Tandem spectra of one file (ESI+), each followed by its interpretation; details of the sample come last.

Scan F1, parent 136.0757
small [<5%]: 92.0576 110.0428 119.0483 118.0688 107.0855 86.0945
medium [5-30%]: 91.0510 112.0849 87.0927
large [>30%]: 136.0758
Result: Composition C8H10NO+; not identified further. May be an in-source fragment. tR 0.6 min.

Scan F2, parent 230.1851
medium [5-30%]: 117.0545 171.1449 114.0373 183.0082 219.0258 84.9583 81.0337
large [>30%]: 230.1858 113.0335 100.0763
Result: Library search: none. No formula scored well. tR 0.7 min.

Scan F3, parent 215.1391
medium [5-30%]: 117.0758
large [>30%]: 116.0706 [C5H10NO2+ (loss of C5H9NO)] 215.1389 [C10H19N2O3+ precursor]
Result: Ion C10H19N2O3+, likely [M+H]+ of C10H18N2O3; structure open. Likely class: Carboxylic acids and derivatives. Confidence 0.89. tR 1.6 min.
Chance of each structure for C10H18N2O3 [M+H]+: Valylproline, CC(C)C(N)C(=O)N1CCCC1C(=O)O: 30%; something else: 70%

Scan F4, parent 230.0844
small [<5%]: 197.1147 126.0105 125.9820 205.0406 128.0282
medium [5-30%]: 125.0049 [C6H5OS+] 139.0198 230.0858 [C10H16NO3S+ precursor] 186.0279
large [>30%]: 185.0268 [C8H9O3S+ (loss of C2H7N)]
Result: Tentative composition C10H16NO3S+. Another ion of the same compound would help confirm this. Confidence 0.62. tR 1.8 min.

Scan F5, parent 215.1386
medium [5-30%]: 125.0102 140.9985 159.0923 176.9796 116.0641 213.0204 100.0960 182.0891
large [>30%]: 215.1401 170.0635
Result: Tentative composition C10H19N2O3+. A better scan would help confirm this. tR 0.7 min.

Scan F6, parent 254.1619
small [<5%]: 125.0707 [C6H9N2O+] 194.1291 [C10H16N3O+ (loss of CH4N2O)] 237.1345 [C11H17N4O2+ (loss of NH3)]
medium [5-30%]: 167.1178 [C9H15N2O+ (loss of C2H5N3O)] 196.1162
large [>30%]: 254.1612 [C11H20N5O2+ precursor] 195.1130 [C10H15N2O2+ (loss of CH5N3)]
Result: Tentatively Verpacamide A, NC(N)=NCCCC1NC(=O)C2CCCN2C1=O or a related isomer (C11H19N5O2, [M+H]+). Likely class: Carboxylic acids and derivatives. Confidence 0.59. tR 1.8 min.
Chance of each structure for C11H19N5O2 [M+H]+: Verpacamide A, NC(N)=NCCCC1NC(=O)C2CCCN2C1=O: 59%; something else: 41%

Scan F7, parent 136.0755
small [<5%]: 118.9240 112.0832 110.0355 119.0173
medium [5-30%]: 119.0491 [C8H7O+ (loss of NH3)] 118.0633 87.1008
large [>30%]: 136.0757 [C8H10NO+ precursor] 91.0544 [C7H7+ (loss of CH3NO)]
Result: Composition C8H10NO+; not identified further. A better scan would help confirm this. Confidence 0.98. tR 0.6 min.

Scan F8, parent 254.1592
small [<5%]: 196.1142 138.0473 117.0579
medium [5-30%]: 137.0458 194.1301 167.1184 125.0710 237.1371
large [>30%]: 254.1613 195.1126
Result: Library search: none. No formula scored well. By mass alone: 137.0458 C5H5N4O+. tR 0.7 min.

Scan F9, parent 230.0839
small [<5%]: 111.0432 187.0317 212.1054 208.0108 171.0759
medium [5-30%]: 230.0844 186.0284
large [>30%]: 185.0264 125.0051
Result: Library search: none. Ranked ion formulas (unconfirmed): C10H16NO3S+ (score 0.21, explains 41%). Precursor loses C2H7N to 185.0264. tR 1.9 min.

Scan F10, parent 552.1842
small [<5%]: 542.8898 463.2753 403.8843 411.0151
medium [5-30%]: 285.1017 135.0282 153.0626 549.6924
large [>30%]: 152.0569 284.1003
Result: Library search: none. No formula scored well. tR 1.1 min.

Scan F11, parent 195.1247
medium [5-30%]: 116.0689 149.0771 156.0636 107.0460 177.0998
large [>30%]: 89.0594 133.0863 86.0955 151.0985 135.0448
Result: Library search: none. No formula scored well. By mass alone: 133.0863 C6H13O3+. Commonly read as 133.0863 (polyethylene glycol unit), though other structures fit. tR 2.0 min.

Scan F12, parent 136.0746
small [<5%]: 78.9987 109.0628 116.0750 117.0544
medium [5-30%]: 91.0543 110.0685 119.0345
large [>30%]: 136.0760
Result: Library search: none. No formula scored well. Precursor loses HCN to 109.0628. By mass alone: 91.0543 C7H7+. Commonly read as 91.0543 (benzyl or tropylium), though other structures fit. tR 0.7 min.

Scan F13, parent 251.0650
small [<5%]: 206.0938
medium [5-30%]: 167.1187 195.1095 136.0597 [C4H10NO4+] 153.0252 122.0956 194.1273
large [>30%]: 251.0641 [C9H12N2NaO5+ precursor] 137.0462 [C7H7NO2+•] 135.0155 [C4H4N2NaO2+]
Result: Tentative composition C9H12N2NaO5+. Another ion of the same compound would help confirm this. Confidence 0.69. tR 0.8 min.

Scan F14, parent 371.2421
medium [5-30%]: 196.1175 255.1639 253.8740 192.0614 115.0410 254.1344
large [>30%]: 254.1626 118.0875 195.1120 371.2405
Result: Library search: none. No formula scored well. tR 1.8 min.

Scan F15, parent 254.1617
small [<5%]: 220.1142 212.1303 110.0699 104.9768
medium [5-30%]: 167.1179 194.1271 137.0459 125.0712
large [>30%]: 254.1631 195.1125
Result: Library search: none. Ranked ion formulas (unconfirmed): C11H20N5O2+ (score 0.25, explains 51%). By mass alone: 167.1179 C9H15N2O+, 137.0459 C5H5N4O+, 125.0712 C6H9N2O+. tR 0.5 min.

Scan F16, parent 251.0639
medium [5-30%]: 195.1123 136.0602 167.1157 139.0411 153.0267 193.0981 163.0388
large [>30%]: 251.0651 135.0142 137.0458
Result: Tentative composition C9H12N2NaO5+. Another ion of the same compound would help confirm this. tR 0.8 min.

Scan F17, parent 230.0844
small [<5%]: 111.0420 206.9678 199.1275 197.0794
medium [5-30%]: 125.0059 [C6H5OS+] 230.0861 [C10H16NO3S+ precursor] 139.0204 [C7H7OS+ (loss of C3H9NO2)] 186.0404 126.0111
large [>30%]: 185.0274 [C8H9O3S+ (loss of C2H7N)]
Result: Tentative composition C10H16NO3S+. Another ion of the same compound would help confirm this. Confidence 0.67. tR 1.9 min.

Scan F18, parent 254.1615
small [<5%]: 237.1332 166.1344 220.1078
medium [5-30%]: 167.1179 [C9H15N2O+ (loss of C2H5N3O)] 194.1289 [C10H16N3O+ (loss of CH4N2O)] 137.0453 [C5H5N4O+] 196.1164 125.0714 [C6H9N2O+]
large [>30%]: 254.1613 [C11H20N5O2+ precursor] 195.1131 [C10H15N2O2+ (loss of CH5N3)]
Result: Tentatively Verpacamide A, NC(N)=NCCCC1NC(=O)C2CCCN2C1=O or a related isomer (C11H19N5O2, [M+H]+). Likely class: Carboxylic acids and derivatives. Confidence 0.59. tR 1.2 min.
Chance of each structure for C11H19N5O2 [M+H]+: Verpacamide A, NC(N)=NCCCC1NC(=O)C2CCCN2C1=O: 59%; something else: 41%

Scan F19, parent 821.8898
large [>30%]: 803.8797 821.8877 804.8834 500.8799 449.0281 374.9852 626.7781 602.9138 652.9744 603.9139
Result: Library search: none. No formula scored well. Precursor loses H2O to 803.8797. tR 1.3 min.

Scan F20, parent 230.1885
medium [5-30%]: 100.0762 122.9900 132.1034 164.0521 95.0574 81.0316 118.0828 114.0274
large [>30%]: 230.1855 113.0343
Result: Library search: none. No formula scored well. By mass alone: 100.0762 C5H10NO+. tR 0.7 min.

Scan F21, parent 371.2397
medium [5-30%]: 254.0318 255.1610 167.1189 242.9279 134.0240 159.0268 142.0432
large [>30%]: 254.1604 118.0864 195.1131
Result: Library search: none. No formula scored well. By mass alone: 118.0864 C5H12NO2+. tR 1.2 min.

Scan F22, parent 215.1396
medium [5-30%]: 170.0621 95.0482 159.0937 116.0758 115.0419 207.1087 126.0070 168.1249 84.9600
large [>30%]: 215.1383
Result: Composition C10H19N2O3+; not identified further. A better scan would help confirm this. tR 0.7 min.

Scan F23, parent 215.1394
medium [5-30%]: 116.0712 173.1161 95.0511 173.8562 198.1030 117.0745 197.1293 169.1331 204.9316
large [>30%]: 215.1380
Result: Ion C10H19N2O3+, likely [M+H]+ of C10H18N2O3; structure open. tR 0.7 min.

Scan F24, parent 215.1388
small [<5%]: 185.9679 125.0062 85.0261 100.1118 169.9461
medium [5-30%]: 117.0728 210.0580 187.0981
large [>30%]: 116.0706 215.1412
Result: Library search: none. Ranked ion formulas (unconfirmed): C10H19N2O3+ (score 0.11, explains 34%). By mass alone: 116.0706 C5H10NO2+. tR 1.4 min.

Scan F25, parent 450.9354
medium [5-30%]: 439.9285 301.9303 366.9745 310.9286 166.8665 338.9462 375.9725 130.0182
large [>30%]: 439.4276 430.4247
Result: Reads as inorganic or metal-containing ion. Confidence 0.65. tR 1.9 min.

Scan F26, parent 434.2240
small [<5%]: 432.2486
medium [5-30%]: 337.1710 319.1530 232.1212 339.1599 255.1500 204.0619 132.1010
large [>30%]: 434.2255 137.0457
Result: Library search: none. No formula scored well. By mass alone: 137.0457 C5H5N4O+. tR 0.6 min.

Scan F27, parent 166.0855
medium [5-30%]: 166.0859 [C9H12NO2+ precursor] 147.0628 104.0170 118.9437 97.0758 133.0798 94.0406 125.9873 125.0702
large [>30%]: 120.0804 [C8H10N+ (loss of CH2O2)]
Result: Composition C9H12NO2+; not identified further. A better scan would help confirm this. Confidence 0.97. tR 1.0 min.
Chance of each structure: Cinnamic acid, O=C(O)C=Cc1ccccc1 as [M+NH4]+: 23%; Phenylalanine, NC(Cc1ccccc1)C(=O)O as [M+H]+: 10%; something else: 67%

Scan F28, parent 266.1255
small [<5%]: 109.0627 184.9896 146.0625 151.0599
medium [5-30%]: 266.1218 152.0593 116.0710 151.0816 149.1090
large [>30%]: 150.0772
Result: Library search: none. No formula scored well. By mass alone: 150.0772 C6H8N5+, 116.0710 C5H10NO2+. tR 2.0 min.

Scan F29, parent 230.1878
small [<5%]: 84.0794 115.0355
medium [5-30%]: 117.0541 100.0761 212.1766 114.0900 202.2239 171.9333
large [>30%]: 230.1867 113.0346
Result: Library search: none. No formula scored well. Precursor loses H2O to 212.1766. By mass alone: 100.0761 C5H10NO+. tR 0.7 min.

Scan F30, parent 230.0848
small [<5%]: 126.0103 111.0457 187.0226
medium [5-30%]: 230.0856 [C10H16NO3S+ precursor] 186.0290 139.0202 [C7H7OS+ (loss of C3H9NO2)]
large [>30%]: 185.0270 [C8H9O3S+ (loss of C2H7N)] 125.0062 [C6H5OS+]
Result: Tentative composition C10H16NO3S+. Confidence 0.55. tR 2.0 min.

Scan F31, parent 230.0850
small [<5%]: 187.0256 111.0460 154.9890
medium [5-30%]: 230.0847 [C10H16NO3S+ precursor] 186.0313 126.0101 139.0238
large [>30%]: 185.0271 [C8H9O3S+ (loss of C2H7N)] 125.0051 [C6H5OS+]
Result: Tentative composition C10H16NO3S+. Confidence 0.55. tR 2.0 min.

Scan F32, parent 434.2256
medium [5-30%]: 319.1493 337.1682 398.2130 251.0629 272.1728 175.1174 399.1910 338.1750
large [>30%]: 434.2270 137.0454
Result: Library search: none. No formula scored well. Precursor loses C6H10O5 to 272.1728. By mass alone: 137.0454 C5H5N4O+. tR 0.6 min.

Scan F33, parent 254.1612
small [<5%]: 196.1163 125.0712 [C6H9N2O+] 237.1332 220.1058 138.0473
medium [5-30%]: 167.1185 [C9H15N2O+ (loss of C2H5N3O)] 194.1280 [C10H16N3O+ (loss of CH4N2O)] 137.0453 [C5H5N4O+]
large [>30%]: 254.1610 [C11H20N5O2+ precursor] 195.1130 [C10H15N2O2+ (loss of CH5N3)]
Result: Tentatively Verpacamide A, NC(N)=NCCCC1NC(=O)C2CCCN2C1=O or a related isomer (C11H19N5O2, [M+H]+). Likely class: Carboxylic acids and derivatives. Confidence 0.59. tR 1.2 min.
Chance of each structure for C11H19N5O2 [M+H]+: Verpacamide A, NC(N)=NCCCC1NC(=O)C2CCCN2C1=O: 59%; something else: 41%

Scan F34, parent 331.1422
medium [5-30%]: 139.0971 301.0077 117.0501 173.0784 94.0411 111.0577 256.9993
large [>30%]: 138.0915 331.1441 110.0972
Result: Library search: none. No formula scored well. By mass alone: 138.0915 C8H12NO+. tR 0.9 min.

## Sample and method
Organism or sample type: Homo sapiens
Instrument: maXis
Study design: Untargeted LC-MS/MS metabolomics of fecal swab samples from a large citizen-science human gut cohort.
Material: feces
Clinical group: unhealthy (not otherwise specified)
Extract: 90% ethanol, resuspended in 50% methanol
Study: AmericanGut3K dataset
